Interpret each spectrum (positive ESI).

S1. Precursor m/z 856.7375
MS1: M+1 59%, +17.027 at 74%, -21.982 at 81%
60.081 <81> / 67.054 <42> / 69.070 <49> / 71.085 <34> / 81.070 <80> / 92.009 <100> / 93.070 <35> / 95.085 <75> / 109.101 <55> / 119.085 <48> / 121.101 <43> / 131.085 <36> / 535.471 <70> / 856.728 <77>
By mass alone: 131.085 C10H11+, 121.101 C9H13+, 119.085 C9H11+, 109.101 C8H13+, 95.085 C7H11+, 93.070 C7H9+, 81.070 C6H9+, 71.085 C5H11+, 69.070 C5H9+, 67.054 C5H7+, 60.081 C3H10N+. Retention 24.3 min. CE 30.

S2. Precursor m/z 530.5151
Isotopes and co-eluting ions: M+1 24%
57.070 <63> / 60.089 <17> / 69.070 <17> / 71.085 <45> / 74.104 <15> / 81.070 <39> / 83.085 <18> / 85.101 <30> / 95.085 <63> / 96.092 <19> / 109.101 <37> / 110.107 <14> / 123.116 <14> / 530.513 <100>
By mass alone: 123.116 C9H15+, 109.101 C8H13+, 95.085 C7H11+, 85.101 C6H13+, 83.085 C6H11+, 81.070 C6H9+, 71.085 C5H11+, 69.070 C5H9+, 57.070 C4H9+. Candidate ion formulas, none certain: C32H68NO4+ (score 0.44, explains 72%). Retention 24.6 min. CE 30.

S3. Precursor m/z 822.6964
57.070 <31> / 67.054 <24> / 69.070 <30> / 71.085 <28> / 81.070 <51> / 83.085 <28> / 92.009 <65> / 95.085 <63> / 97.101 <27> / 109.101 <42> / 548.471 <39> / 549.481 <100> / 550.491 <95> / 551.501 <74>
By mass alone: 109.101 C8H13+, 97.101 C7H13+, 95.085 C7H11+, 83.085 C6H11+, 81.070 C6H9+, 71.085 C5H11+, 69.070 C5H9+, 67.054 C5H7+, 57.070 C4H9+. The spectrum may be mixed. Retention 24.6 min. CE 30.

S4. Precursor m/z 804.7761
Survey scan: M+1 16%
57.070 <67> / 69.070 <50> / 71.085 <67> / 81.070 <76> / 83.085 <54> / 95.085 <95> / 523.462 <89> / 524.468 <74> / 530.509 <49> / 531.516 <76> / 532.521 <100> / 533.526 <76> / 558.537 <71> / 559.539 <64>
By mass alone: 95.085 C7H11+, 83.085 C6H11+, 81.070 C6H9+, 71.085 C5H11+, 69.070 C5H9+, 57.070 C4H9+. Retention 24.6 min. CE 30.

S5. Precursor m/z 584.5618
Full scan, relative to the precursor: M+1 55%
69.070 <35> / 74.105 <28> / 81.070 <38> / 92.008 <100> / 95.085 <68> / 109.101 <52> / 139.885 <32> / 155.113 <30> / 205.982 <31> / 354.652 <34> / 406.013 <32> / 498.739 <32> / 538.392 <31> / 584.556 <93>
By mass alone: 109.101 C8H13+, 95.085 C7H11+, 81.070 C6H9+, 69.070 C5H9+. Retention 24.6 min. CE 30.

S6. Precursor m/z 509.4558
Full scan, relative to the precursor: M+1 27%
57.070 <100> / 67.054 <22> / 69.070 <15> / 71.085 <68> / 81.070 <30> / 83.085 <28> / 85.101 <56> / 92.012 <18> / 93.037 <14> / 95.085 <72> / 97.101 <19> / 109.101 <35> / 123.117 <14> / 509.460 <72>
Candidate ion formulas, none certain: C32H61O4+ (score 0.87, explains 68%). If right, neutral C32H60O4, [M+H]+. Assuming C32H61O4+: fragment formulas: 123.117 C9H15+, 109.101 C8H13+, 97.101 C7H13+, 95.085 C7H11+, 85.101 C6H13+, 83.085 C6H11+, 81.070 C6H9+, 71.085 C5H11+, 69.070 C5H9+, 67.054 C5H7+, 57.070 C4H9+. Retention 25.2 min. CE 30.

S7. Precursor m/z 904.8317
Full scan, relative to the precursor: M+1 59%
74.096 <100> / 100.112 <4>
Tentative composition C57H110NO6+. (p = 0.83). Retention 25.5 min. CE 30.

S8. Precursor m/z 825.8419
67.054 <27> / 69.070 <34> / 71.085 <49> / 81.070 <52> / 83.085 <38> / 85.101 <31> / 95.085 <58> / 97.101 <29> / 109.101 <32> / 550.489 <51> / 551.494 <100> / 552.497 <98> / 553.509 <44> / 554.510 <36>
By mass alone: 109.101 C8H13+, 97.101 C7H13+, 95.085 C7H11+, 85.101 C6H13+, 83.085 C6H11+, 81.070 C6H9+, 71.085 C5H11+, 69.070 C5H9+, 67.054 C5H7+. The spectrum may be mixed. Retention 25.5 min. CE 30.

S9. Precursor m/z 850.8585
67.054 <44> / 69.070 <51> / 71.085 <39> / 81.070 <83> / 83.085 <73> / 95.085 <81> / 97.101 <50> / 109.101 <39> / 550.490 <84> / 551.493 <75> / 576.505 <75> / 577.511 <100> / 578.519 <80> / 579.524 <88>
By mass alone: 109.101 C8H13+, 97.101 C7H13+, 95.085 C7H11+, 83.085 C6H11+, 81.070 C6H9+, 71.085 C5H11+, 69.070 C5H9+, 67.054 C5H7+. The spectrum may be mixed. Retention 25.5 min. CE 30.

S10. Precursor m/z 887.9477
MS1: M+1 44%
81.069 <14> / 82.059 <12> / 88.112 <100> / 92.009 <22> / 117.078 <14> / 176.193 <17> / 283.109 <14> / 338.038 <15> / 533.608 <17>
By mass alone: 88.112 C5H14N+, 81.069 C6H9+. Retention 25.7 min. CE 30.

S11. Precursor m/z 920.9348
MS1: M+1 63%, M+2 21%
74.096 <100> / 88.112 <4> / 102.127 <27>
By mass alone: 102.127 C6H16N+, 74.096 C4H12N+. Retention 25.8 min. CE 30.

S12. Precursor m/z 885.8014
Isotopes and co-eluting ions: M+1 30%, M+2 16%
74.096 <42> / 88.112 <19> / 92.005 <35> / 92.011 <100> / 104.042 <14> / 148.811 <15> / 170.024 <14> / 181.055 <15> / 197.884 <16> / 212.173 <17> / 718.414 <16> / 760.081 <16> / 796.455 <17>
By mass alone: 88.112 C5H14N+, 74.096 C4H12N+. Retention 25.8 min. CE 30.

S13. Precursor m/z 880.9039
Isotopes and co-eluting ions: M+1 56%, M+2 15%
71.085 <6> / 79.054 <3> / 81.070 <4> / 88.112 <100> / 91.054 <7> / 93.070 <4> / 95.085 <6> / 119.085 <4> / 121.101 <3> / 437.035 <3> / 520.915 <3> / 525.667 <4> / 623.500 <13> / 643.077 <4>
By mass alone: 95.085 C7H11+, 91.054 C7H7+, 88.112 C5H14N+, 71.085 C5H11+. Retention 25.9 min. CE 30.

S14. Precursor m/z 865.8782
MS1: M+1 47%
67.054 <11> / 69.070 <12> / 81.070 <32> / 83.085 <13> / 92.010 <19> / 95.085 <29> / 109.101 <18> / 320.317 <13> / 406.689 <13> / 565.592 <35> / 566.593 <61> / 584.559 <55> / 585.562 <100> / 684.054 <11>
By mass alone: 109.101 C8H13+, 95.085 C7H11+, 83.085 C6H11+, 81.070 C6H9+, 69.070 C5H9+, 67.054 C5H7+. Retention 26.1 min. CE 30.

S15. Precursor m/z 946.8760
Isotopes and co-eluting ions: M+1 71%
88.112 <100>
Tentative composition C60H116NO6+. This scan alone may not settle the call. (p = 0.80). Retention 26.1 min. CE 30.

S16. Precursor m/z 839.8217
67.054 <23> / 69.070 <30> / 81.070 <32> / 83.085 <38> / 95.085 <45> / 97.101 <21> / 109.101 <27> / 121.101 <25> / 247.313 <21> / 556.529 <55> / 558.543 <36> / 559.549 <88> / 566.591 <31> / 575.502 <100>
By mass alone: 121.101 C9H13+, 109.101 C8H13+, 97.101 C7H13+, 95.085 C7H11+, 83.085 C6H11+, 81.070 C6H9+, 69.070 C5H9+, 67.054 C5H7+. The spectrum may be mixed. Retention 26.1 min. CE 30.

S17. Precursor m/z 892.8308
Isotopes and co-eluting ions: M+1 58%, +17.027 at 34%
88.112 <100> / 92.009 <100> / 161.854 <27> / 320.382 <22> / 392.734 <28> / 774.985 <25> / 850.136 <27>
Tentative composition C56H110NO6+. Some main peaks are unassigned, so the spectrum may be mixed. Retention 26.3 min. CE 30.

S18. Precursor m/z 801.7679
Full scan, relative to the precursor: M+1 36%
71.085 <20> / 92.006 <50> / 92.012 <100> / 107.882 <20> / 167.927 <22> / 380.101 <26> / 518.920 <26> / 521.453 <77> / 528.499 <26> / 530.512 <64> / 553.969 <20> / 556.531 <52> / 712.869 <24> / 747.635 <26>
By mass alone: 71.085 C5H11+. Retention 26.3 min. CE 30.

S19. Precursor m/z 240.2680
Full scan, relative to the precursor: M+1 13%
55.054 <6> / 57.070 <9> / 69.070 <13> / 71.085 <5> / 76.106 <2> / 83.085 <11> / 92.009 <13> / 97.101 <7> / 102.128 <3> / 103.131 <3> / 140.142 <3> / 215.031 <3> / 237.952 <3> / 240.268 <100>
C16H34N+; most likely C16H33N as [M+H]+. No structure assigned. (p = 0.87). Retention 26.4 min. CE 30.
Fragment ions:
- m/z 240.268 precursor
- m/z 140.142 C9H18N+ (loss of C7H16)
- m/z 102.128 C6H16N+ (loss of C10H18)
- m/z 97.101 C7H13+ (loss of C9H21N)
- m/z 83.085 C6H11+ (loss of C10H23N)
- m/z 71.085 C5H11+ (loss of C11H23N)
- m/z 69.070 C5H9+ (loss of C11H25N)
- m/z 57.070 C4H9+ (loss of C12H25N)
- m/z 55.054 C4H7+ (loss of C12H27N)
Chance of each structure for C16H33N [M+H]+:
- 2-decyl-6-methylpiperidine, CCCCCCCCCCC1CCCC(C)N1, p=19%
- hexadec-7-en-1-amine, CCCCCCCCC=CCCCCCCN, p=9%
- something else, p=72%

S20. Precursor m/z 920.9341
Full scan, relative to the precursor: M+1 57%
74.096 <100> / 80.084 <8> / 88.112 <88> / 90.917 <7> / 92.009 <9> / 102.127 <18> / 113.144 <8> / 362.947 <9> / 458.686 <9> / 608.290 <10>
By mass alone: 102.127 C6H16N+, 88.112 C5H14N+, 74.096 C4H12N+. Retention 26.6 min. CE 30.

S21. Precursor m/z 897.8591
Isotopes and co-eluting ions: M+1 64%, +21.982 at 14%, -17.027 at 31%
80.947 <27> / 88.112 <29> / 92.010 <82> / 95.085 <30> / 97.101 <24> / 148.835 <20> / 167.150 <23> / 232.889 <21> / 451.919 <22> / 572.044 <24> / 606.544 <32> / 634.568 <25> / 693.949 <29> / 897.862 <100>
By mass alone: 97.101 C7H13+, 95.085 C7H11+, 88.112 C5H14N+. Retention 26.6 min. CE 30.

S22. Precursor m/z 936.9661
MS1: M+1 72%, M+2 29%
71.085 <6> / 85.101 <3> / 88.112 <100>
By mass alone: 88.112 C5H14N+, 71.085 C5H11+. Retention 26.7 min. CE 30.

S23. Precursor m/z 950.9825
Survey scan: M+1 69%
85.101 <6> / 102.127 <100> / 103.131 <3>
By mass alone: 102.127 C6H16N+, 85.101 C6H13+. Retention 26.7 min. CE 30.

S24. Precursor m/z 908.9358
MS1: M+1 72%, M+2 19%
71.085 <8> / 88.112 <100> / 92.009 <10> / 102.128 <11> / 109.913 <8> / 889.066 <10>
By mass alone: 102.128 C6H16N+, 88.112 C5H14N+, 71.085 C5H11+. Retention 26.7 min. CE 30.

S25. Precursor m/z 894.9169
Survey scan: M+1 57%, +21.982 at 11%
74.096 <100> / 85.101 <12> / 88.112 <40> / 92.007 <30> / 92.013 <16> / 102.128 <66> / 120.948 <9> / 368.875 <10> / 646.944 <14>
By mass alone: 102.128 C6H16N+, 88.112 C5H14N+, 85.101 C6H13+, 74.096 C4H12N+. Retention 26.7 min. CE 30.

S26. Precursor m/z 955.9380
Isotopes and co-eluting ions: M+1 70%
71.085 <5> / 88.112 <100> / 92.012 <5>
By mass alone: 88.112 C5H14N+, 71.085 C5H11+. Retention 26.9 min. CE 30.

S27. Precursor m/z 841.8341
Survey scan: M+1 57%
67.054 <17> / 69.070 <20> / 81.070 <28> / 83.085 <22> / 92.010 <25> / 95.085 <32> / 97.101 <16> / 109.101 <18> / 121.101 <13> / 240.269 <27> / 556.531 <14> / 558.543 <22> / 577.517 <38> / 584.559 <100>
By mass alone: 121.101 C9H13+, 109.101 C8H13+, 97.101 C7H13+, 95.085 C7H11+, 83.085 C6H11+, 81.070 C6H9+, 69.070 C5H9+, 67.054 C5H7+. Retention 27.0 min. CE 30.

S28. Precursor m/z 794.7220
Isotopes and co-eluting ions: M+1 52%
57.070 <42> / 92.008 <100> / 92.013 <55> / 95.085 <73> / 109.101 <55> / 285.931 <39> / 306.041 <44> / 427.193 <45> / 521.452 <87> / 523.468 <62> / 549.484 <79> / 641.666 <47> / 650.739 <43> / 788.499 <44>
Tentative composition C49H96NO6+. Retention 27.1 min. CE 30.

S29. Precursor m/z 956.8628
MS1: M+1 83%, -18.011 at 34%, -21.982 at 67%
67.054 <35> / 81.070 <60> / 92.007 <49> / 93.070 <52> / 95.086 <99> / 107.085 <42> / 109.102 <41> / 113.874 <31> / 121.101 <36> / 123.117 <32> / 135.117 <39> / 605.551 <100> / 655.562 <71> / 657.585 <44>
Composition C61H114NO6+; not identified further. Class: Glycerolipids. (p = 0.99). Retention 27.2 min. CE 30.
Fragment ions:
- m/z 655.562 C43H75O4+
- m/z 135.117 C10H15+
- m/z 123.117 C9H15+
- m/z 121.101 C9H13+
- m/z 109.102 C8H13+
- m/z 107.085 C8H11+
- m/z 95.086 C7H11+
- m/z 93.070 C7H9+
- m/z 81.070 C6H9+
- m/z 67.054 C5H7+

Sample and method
Organism: Mus musculus
Instrument: Thermo Q Exactive Orbitrap
Genotype: Bckdha knockout
Material: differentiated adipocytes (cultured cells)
Cobalamin: 500 nM
Strain: 3T3-L1
Dose: 100 uM
Time: 96 h
Treatment: iso-FA 16:0[D7] tracer
Study: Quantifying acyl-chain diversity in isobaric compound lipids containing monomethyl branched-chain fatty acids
